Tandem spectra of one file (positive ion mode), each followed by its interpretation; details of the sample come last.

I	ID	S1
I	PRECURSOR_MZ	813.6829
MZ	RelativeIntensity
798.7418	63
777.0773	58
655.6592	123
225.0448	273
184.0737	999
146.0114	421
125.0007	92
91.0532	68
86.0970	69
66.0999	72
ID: Probably SM 42:2;O2, C47H93N2O6P, as [M+H]+. Confidence 0.76. The spectrum may be mixed. tR 6.5 min. Collision energy 15.
Peaks: 184.0737 C5H15NO4P+; 125.0007 C2H6O4P+; 86.0970 C5H12N+

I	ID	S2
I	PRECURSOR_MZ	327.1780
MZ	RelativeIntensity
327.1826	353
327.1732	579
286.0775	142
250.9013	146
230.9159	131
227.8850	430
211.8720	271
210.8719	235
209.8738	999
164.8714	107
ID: Unassigned. tR 6.8 min. Collision energy 15.

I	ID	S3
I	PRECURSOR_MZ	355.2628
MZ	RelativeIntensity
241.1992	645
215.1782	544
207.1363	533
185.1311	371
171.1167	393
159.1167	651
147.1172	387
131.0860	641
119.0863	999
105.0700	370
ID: Composition C24H35O2+; not identified further. tR 7.3 min. Collision energy 15.

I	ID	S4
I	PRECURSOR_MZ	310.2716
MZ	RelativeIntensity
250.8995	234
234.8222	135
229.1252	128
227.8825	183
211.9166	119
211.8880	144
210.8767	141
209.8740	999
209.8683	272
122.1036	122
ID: Ion formula probably C17H37NNaO2+. Another ion of the same compound would help confirm this. Some main peaks are unassigned, so the spectrum may be mixed. tR 7.5 min. Collision energy 15.

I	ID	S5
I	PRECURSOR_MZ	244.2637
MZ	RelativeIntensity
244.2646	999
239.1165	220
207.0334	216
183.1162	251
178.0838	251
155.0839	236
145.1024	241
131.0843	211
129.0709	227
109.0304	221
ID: Ion formula probably C15H34NO+. This scan alone may not settle the call. Some main peaks are unassigned, so the spectrum may be mixed. tR 7.6 min. Collision energy 15.

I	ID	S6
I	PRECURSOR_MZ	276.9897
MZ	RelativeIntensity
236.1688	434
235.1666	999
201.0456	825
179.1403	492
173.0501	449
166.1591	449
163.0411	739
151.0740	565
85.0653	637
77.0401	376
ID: Unassigned. tR 7.8 min. Collision energy 15.

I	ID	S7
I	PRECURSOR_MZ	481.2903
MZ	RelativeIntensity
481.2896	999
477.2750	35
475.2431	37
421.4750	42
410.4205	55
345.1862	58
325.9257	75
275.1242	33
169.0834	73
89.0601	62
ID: Likely multiply charged ion. Another ion of the same compound would help confirm this. Confidence 0.90. The spectrum may be mixed. tR 8.2 min. Collision energy 15.

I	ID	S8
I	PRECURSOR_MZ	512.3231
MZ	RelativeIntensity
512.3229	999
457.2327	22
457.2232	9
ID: Likely multiply charged ion. Another ion of the same compound would help confirm this. Confidence 0.90. tR 8.5 min. Collision energy 15.

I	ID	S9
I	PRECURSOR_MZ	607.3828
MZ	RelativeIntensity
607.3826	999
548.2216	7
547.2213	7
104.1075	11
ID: Likely multiply charged ion. Another ion of the same compound would help confirm this. Confidence 0.90. tR 8.6 min. Collision energy 15.

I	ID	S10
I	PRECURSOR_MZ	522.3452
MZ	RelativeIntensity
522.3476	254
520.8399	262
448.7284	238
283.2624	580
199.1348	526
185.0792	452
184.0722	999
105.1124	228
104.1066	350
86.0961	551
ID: Not annotated. tR 8.7 min. Collision energy 15.

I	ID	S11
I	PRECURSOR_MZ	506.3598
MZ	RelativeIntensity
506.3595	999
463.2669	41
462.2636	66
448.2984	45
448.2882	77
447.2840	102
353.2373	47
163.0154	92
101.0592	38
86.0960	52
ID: Ion formula probably C26H53NO6P+. tR 9.6 min. Collision energy 15.

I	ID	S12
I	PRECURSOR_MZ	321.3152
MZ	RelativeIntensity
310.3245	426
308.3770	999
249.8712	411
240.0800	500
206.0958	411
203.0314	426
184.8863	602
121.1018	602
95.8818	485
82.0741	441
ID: Ion formula probably C22H41O+. Another ion of the same compound would help confirm this. Some main peaks are unassigned, so the spectrum may be mixed. tR 11.1 min. Collision energy 15.

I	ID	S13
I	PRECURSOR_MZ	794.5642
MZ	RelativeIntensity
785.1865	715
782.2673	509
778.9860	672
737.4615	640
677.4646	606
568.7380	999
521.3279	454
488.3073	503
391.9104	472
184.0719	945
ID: Ion formula probably C43H82NNaO8P+. Another ion of the same compound would help confirm this. The spectrum may be mixed. tR 12.0 min. Collision energy 15.

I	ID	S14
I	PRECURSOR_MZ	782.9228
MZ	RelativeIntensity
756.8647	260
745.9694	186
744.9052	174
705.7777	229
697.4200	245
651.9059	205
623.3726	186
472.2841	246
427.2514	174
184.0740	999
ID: No annotation. The spectrum may be mixed. tR 12.0 min. Collision energy 15.

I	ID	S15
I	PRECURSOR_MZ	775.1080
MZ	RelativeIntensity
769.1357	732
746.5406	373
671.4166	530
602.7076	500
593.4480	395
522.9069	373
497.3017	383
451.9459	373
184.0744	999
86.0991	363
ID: Unknown. The spectrum may be mixed. tR 12.3 min. Collision energy 15.

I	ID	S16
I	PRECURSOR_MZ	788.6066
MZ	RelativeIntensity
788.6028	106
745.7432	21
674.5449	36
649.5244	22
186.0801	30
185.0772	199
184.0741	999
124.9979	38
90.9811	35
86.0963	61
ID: Ion formula probably C44H85NO8P+. What was isolated is the M+2 isotope of that ion. Confidence 0.60. tR 13.7 min. Collision energy 15.

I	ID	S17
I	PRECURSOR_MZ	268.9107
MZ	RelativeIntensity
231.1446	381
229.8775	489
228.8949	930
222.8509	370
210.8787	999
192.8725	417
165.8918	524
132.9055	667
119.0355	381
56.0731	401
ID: No confident match or formula. tR 14.6 min. Collision energy 15.

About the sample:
Instrument: Waters SYNAPT G2-S
